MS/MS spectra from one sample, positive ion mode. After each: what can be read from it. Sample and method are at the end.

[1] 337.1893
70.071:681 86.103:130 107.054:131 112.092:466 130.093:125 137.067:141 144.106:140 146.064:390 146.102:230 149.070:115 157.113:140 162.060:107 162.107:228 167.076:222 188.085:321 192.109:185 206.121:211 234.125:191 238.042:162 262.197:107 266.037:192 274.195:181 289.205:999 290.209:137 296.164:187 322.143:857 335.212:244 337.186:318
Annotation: Likely calcium adduct ion: CaC18H33OS+. Observed at 3.1 min.

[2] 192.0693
91.059:22 104.055:23 118.070:54[C5H12NS+ (loss of C2H2O3)] 128.054:531[C6H10NS+ (loss of CH2O2 + H2O)] 129.055:47 132.049:191[C5H10NOS+ (loss of C2H4O2)] 146.065:999[C6H12NOS+ (loss of CH2O2)] 147.068:64
Annotation: Tentatively N-acetyl-dl-methionine, CSCCC(NC(C)=O)C(=O)O (C7H13NO3S, [M+H]+). Observed at 3.1 min.
Structure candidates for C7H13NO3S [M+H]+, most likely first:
N-acetyl-dl-methionine, CSCCC(NC(C)=O)C(=O)O 52%
CC(=O)CNC(CCS)C(=O)O 5%
something else 43%

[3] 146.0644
75.029:30 77.045:22 91.059:146[C4H11S+ (loss of C2HNO)] 95.055:25 101.044:28 102.051:21 103.059:23 105.050:77 117.062:99 118.069:53[C5H12NS+ (loss of CO)] 119.054:29 128.054:999[C6H10NS+ (loss of H2O)] 129.051:313 130.047:52 132.049:22 146.064:310[precursor]
Annotation: Likely formula C6H11NOS ([M+H]+, ion C6H12NOS+). This scan alone may not settle the call. Observed at 3.1 min.

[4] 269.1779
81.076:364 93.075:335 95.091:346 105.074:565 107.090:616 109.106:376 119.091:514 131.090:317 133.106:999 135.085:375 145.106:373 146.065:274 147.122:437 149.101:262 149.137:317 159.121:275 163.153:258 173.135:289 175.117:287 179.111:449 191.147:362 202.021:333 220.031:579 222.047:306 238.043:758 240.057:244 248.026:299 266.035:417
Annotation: Tentative composition C15H25O4+. This scan alone may not settle the call. Some main peaks are unassigned, so the spectrum may be mixed. Observed at 3.2 min.

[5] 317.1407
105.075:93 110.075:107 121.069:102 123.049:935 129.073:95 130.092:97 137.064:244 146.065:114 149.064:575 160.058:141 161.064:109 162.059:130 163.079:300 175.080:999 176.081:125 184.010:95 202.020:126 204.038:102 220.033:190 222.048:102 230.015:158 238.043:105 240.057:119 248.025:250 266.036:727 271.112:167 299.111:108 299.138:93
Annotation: Tentative composition C18H21O5+. This scan alone may not settle the call. Some main peaks are unassigned, so the spectrum may be mixed. Observed at 3.2 min.

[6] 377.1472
70.072:28 84.087:49 99.050:28 110.074:38 120.085:39 124.080:26 129.108:36 146.065:105 156.081:30 166.092:24 172.091:147 175.080:59 184.101:47 197.099:28 198.068:31 200.085:72 201.064:24 212.130:27 216.081:61[C16H10N+] 217.083:37 240.058:27 243.091:999 244.092:134 248.027:24 266.038:87 271.116:24 359.132:33 377.147:355[precursor]
Annotation: [M+H]+ of C17H20N4O6, probably Riboflavin, Cc1cc2nc3c(=O)[nH]c(=O)nc-3n(CC(O)C(O)C(O)CO)c2cc1C. Class: Pteridines and derivatives. Observed at 3.2 min.
Structure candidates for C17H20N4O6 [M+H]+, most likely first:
Riboflavin, Cc1cc2nc3c(=O)[nH]c(=O)nc-3n(CC(O)C(O)C(O)CO)c2cc1C 89%
something else 11%

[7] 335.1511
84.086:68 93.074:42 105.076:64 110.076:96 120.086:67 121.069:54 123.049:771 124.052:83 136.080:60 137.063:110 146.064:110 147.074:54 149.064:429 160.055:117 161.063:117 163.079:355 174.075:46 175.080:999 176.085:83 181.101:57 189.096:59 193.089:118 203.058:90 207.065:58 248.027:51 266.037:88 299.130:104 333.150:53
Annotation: Ion formula C18H23O6+; adduct and structure open. This scan alone may not settle the call. Some main peaks are unassigned, so the spectrum may be mixed. Observed at 3.2 min.

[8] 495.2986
84.086:25 98.102:17 100.081:45 112.117:72 129.143:48 155.123:109 169.137:16 171.153:21 213.095:22 225.095:82 229.206:28 253.089:35[C16H13O3+] 271.100:28 324.163:21[C20H22NO3+] 350.178:54[C22H24NO3+] 351.181:13 368.190:20 421.214:112[C25H29N2O4+ (loss of C3H10N2)] 422.218:34 438.240:18[C25H32N3O4+ (loss of C3H7N)] 452.256:85[C26H34N3O4+ (loss of C2H5N)] 453.260:28 466.272:290[C27H36N3O4+ (loss of CH3N)] 467.276:99 468.277:15 478.272:123[C28H36N3O4+ (loss of NH3)] 479.275:43 495.299:999[precursor]
Annotation: Likely formula C28H38N4O4 ([M+H]+, ion C28H39N4O4+). Observed at 3.2 min.
Structure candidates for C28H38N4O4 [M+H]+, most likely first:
O=C1CC2NCCCNCCCCN(CCCN1)C(=O)CCc1ccc(O)c(c1)Oc1ccc2cc1 (in silico) 17%
something else 83%

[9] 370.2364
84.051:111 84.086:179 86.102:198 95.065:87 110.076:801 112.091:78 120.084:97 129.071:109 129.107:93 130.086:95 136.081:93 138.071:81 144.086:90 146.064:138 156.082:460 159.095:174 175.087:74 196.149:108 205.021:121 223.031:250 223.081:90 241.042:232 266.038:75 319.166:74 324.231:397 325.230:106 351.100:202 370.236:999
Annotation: Mass differences fit CH2O2 to 324.231. Small ions: 156.082 C11H10N+, 129.071 C10H9+. Formula: undetermined. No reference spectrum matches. Observed at 3.3 min.

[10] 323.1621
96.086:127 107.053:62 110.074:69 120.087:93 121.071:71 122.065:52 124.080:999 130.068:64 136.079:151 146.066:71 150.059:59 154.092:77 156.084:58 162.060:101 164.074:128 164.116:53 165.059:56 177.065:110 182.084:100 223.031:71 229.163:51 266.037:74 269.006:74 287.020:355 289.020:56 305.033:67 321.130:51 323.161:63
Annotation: Ion formula C16H23N2O5+; adduct and structure open. This scan alone may not settle the call. Some main peaks are unassigned, so the spectrum may be mixed. Observed at 3.3 min.

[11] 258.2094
70.071:29 81.075:37 95.091:56 222.189:385 223.191:40 240.199:999[C14H26NO2+ (loss of H2O)] 241.203:106 258.209:369[precursor]
Annotation: Likely formula C14H27NO3 ([M+H]+, ion C14H28NO3+). This scan alone may not settle the call. Observed at 3.3 min.
Structure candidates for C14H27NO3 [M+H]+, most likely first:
CC1NC(CCCCCCCC(=O)O)CCC1O 17%
something else 83%

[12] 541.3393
112.117:85 129.143:133 151.079:61 155.122:46 187.147:59 191.074:727 192.078:98 200.095:60 218.106:50 248.132:108 265.158:161[C14H21N2O3+] 277.195:47 279.137:56[C14H19N2O4+] 279.174:97 293.153:52[C15H21N2O4+] 295.167:173[C15H23N2O4+] 303.173:47[C17H23N2O3+] 313.178:96[C15H25N2O5+] 319.204:63[C18H27N2O3+] 323.164:44 331.188:48 360.230:56[C20H30N3O3+] 362.246:89[C20H32N3O3+] 377.257:315[C20H33N4O3+] 378.260:78 393.287:55[C21H37N4O3+] 458.228:80 541.340:999[precursor]
Annotation: Tentative composition C30H45N4O5+. This scan alone may not settle the call. Observed at 3.4 min.

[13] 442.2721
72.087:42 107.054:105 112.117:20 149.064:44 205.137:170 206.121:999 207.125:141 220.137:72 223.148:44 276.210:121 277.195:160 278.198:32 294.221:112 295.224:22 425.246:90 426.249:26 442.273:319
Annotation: Tentative composition C25H36N3O4+. This scan alone may not settle the call. Some main peaks are unassigned, so the spectrum may be mixed. Observed at 3.4 min.

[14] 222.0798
105.051:30 107.054:565[C4H11OS+] 108.058:62 116.054:85[C5H10NS+] 121.069:28 134.064:145[C5H12NOS+ (loss of C3H4O3)] 144.049:200[C6H10NOS+ (loss of C2H6O3)] 148.043:54[C5H10NO2S+ (loss of C3H6O2)] 162.059:999[C6H12NO2S+ (loss of C2H4O2)] 163.063:74 206.121:134
Annotation: Likely formula C8H15NO4S ([M+H]+, ion C8H16NO4S+). Observed at 3.4 min.

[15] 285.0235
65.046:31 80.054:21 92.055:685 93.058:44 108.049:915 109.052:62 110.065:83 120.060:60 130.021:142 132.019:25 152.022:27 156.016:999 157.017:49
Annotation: [M+H]+ of C10H9ClN4O2S, probably Sulfachloropyridazine, Nc1ccc(S(=O)(=O)Nc2ccc(Cl)nn2)cc1. Some main peaks are unassigned, so the spectrum may be mixed. Observed at 3.5 min.

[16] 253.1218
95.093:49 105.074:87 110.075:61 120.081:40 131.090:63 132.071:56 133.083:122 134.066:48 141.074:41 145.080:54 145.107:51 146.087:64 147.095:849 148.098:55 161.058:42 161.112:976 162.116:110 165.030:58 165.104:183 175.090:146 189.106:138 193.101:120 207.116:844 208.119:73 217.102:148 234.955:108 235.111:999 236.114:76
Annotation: Tentative composition C12H17N2O4+. Another ion of the same compound would help confirm this. Some main peaks are unassigned, so the spectrum may be mixed. Observed at 3.5 min.

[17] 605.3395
116.075:394 187.147:347 215.143:360 218.106:259 229.158:635 236.116:762[C9H18NO6+] 244.133:173 251.142:240[C13H19N2O3+] 265.158:350 269.152:176[C13H21N2O4+] 279.139:377[C19H19O2+] 293.152:446[C15H21N2O4+] 295.168:766[C15H23N2O4+] 297.150:292[C19H21O3+] 313.179:999[C15H25N2O5+] 323.162:727[C16H23N2O5+] 331.188:678[C15H27N2O6+] 341.174:603[C16H25N2O6+] 342.175:198 349.200:755 359.183:460[C16H27N2O7+] 377.195:501[C16H29N2O8+] 406.237:316 407.240:172[C18H35N2O8+] 436.248:385 454.258:270[C22H36N3O7+] 472.269:180[C22H38N3O8+] 551.309:181[C27H43N4O8+ (loss of 3 H2O)]
Annotation: Likely formula C27H48N4O11 ([M+H]+, ion C27H49N4O11+). This scan alone may not settle the call. Observed at 3.5 min.

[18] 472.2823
72.087:75 100.081:23 107.054:73 112.117:35 137.064:217 149.064:27 179.074:50 205.137:96 206.121:609 207.124:88 220.136:79[C13H18NO2+] 223.148:39 235.147:198[C13H19N2O2+] 236.132:999 237.135:161 250.148:41 253.158:41[C13H21N2O3+] 276.210:70 277.195:130 278.197:28 294.221:79 306.220:146[C17H28N3O2+] 307.206:154[C22H27O+] 308.208:29 324.231:106[C17H30N3O3+] 455.256:137[C26H35N2O5+ (loss of NH3)] 456.259:42 472.283:529[precursor]
Annotation: Tentative composition C26H38N3O5+. Observed at 3.5 min.
Structure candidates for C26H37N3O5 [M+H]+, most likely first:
COc1cc(CCC(=O)NCCCN(CCCCN)C(=O)CCc2ccc(O)cc2)ccc1O (in silico) 7%
COc1cc(CCC(=O)NCCCCNCCCNC(=O)CCc2ccc(O)cc2)ccc1O (in silico) 3%
something else 90%

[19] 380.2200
74.066:26 86.102:220 101.076:78 110.075:30 120.085:59 124.081:32 124.116:25 142.127:191 143.125:80 152.111:21 166.090:71 169.139:41 187.148:999[C14H19+] 188.151:85 215.144:34 289.204:22
Annotation: Likely formula C19H29N3O5 ([M+H]+, ion C19H30N3O5+). Class: Polypeptides. Observed at 3.5 min.
Structure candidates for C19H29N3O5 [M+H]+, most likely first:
Thr-Leu-Phe, CC(C)CC(NC(=O)C(N)C(C)O)C(=O)NC(Cc1ccccc1)C(=O)O 12%
Thr-Ile-Phe, CCC(C)C(NC(=O)C(N)C(C)O)C(=O)NC(Cc1ccccc1)C(=O)O 11%
something else 77%

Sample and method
Sample origin: Mus musculus
Acquired on: impact
Material: feces
Infection phase: post
Extract: 50% methanol
Health: Chagas disease (infected)
Method: LC-MS C18 positive ESI, maXis Impact
Latitude and longitude as deposited: 32.84 N, 117.26 W
Time: day 90 post-infection
Treatment: Trypanosoma cruzi infection (CL+Luc)
